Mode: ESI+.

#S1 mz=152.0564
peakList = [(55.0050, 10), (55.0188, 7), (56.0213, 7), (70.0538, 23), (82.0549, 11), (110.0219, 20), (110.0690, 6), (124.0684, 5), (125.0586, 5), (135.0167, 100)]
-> Ion formula probably C5H6N5O+. A better scan would help confirm this. It comes off at 0.6 min.

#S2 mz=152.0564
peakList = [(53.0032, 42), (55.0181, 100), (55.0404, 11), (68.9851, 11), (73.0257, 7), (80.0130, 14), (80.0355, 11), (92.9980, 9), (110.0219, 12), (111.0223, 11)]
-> Ion formula probably C5H6N5O+. It comes off at 0.6 min.

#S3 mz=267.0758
peakList = [(191.0149, 12, "C8H8NaO2S+"), (192.0860, 15), (199.0739, 6, "C8H16NaO2S+"), (203.0621, 100, "C9H12N2NaS+"), (203.1785, 6), (204.0674, 21), (205.9633, 16), (221.0789, 10), (237.0121, 9), (253.0303, 8)]
-> Ion formula probably C10H16N2NaO3S+. A better scan would help confirm this. It comes off at 0.6 min.
Structure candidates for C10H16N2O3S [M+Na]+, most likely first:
  Cyclo(L-Pro-OMet), C[S+]([O-])CCC1NC(=O)C2CCCN2C1=O 0.26
  other 0.74

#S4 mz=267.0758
peakList = [(108.0367, 23), (109.0491, 39), (181.0780, 36), (185.0552, 24), (195.0018, 38), (203.0627, 100, "C9H12N2NaS+"), (210.0562, 23), (223.0069, 26), (224.9726, 36), (225.0267, 28)]
-> Ion formula probably C10H16N2NaO3S+. A better scan would help confirm this. It comes off at 0.6 min.
Structure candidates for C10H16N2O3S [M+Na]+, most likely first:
  Cyclo(L-Pro-OMet), C[S+]([O-])CCC1NC(=O)C2CCCN2C1=O 0.26
  other 0.74

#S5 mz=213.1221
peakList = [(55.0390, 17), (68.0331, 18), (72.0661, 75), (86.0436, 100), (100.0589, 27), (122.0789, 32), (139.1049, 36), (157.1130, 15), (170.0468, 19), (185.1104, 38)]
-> Composition C10H17N2O3+; not identified further. A better scan would help confirm this. Some main peaks are unassigned, so the spectrum may be mixed. It comes off at 0.6 min.

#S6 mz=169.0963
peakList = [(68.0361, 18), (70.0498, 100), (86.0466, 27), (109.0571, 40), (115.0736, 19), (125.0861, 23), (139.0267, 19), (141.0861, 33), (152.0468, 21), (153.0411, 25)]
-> Ion formula probably C8H13N2O2+. A better scan would help confirm this. It comes off at 0.6 min.

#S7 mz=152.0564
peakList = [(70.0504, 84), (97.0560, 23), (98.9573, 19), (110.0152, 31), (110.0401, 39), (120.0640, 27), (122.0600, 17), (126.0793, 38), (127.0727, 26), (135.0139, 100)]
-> Ion formula probably C5H6N5O+. A better scan would help confirm this. It comes off at 0.6 min.

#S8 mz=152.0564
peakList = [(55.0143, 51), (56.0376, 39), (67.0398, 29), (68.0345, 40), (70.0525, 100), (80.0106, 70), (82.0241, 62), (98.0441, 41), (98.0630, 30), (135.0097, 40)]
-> Ion formula probably C5H6N5O+. It comes off at 0.6 min.

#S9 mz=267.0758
peakList = [(176.0796, 6), (203.0748, 20, "C9H15O3S+"), (204.0798, 3), (205.0914, 3), (208.0903, 4), (221.0559, 4), (224.0326, 3, "C8H11NNaO3S+"), (225.0277, 3, "C7H10N2NaO3S+"), (239.0822, 10, "C9H16N2NaO2S+"), (267.0757, 100, "C10H16N2NaO3S+ (precursor)")]
-> Ion formula probably C10H16N2NaO3S+. A better scan would help confirm this. It comes off at 0.6 min.
Structure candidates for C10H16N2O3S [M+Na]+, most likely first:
  Cyclo(L-Pro-OMet), C[S+]([O-])CCC1NC(=O)C2CCCN2C1=O 0.26
  other 0.74

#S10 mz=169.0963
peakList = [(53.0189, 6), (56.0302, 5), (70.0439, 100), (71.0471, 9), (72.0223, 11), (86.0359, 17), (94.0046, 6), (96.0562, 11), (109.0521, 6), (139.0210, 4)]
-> Ion formula probably C8H13N2O2+. A better scan would help confirm this. Some main peaks are unassigned, so the spectrum may be mixed. It comes off at 0.6 min.

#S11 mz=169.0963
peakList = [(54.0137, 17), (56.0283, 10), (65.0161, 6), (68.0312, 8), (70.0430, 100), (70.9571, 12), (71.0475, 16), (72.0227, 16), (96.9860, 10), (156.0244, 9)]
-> Ion formula probably C8H13N2O2+. A better scan would help confirm this. Some main peaks are unassigned, so the spectrum may be mixed. It comes off at 0.6 min.

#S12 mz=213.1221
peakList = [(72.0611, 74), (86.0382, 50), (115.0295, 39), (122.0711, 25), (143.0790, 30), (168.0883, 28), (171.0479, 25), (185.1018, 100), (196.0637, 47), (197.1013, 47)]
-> Composition C10H17N2O3+; not identified further. A better scan would help confirm this. It comes off at 0.6 min.

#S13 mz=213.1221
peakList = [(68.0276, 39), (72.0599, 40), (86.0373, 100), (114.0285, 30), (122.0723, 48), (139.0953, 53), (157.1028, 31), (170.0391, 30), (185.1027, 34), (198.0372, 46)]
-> Composition C10H17N2O3+; not identified further. A better scan would help confirm this. Some main peaks are unassigned, so the spectrum may be mixed. It comes off at 0.6 min.

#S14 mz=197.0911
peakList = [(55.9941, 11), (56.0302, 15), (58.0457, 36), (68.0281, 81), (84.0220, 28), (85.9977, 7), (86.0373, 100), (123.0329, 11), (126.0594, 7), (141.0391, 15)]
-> Composition C9H13N2O3+; not identified further. A better scan would help confirm this. Some main peaks are unassigned, so the spectrum may be mixed. It comes off at 0.7 min.

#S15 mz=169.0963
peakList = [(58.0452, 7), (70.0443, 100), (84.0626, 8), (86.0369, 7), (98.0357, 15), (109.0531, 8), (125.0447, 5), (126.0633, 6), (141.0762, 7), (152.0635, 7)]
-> Ion formula probably C8H13N2O2+. A better scan would help confirm this. It comes off at 0.7 min.

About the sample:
Organism or sample type: Antarctic bacteria
Acquired on: Agilent QTOF
Study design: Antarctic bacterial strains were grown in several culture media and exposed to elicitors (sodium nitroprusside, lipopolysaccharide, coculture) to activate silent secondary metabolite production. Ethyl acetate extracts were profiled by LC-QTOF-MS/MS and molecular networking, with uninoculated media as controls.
Treatment: sodium nitroprusside (SNP)
Project: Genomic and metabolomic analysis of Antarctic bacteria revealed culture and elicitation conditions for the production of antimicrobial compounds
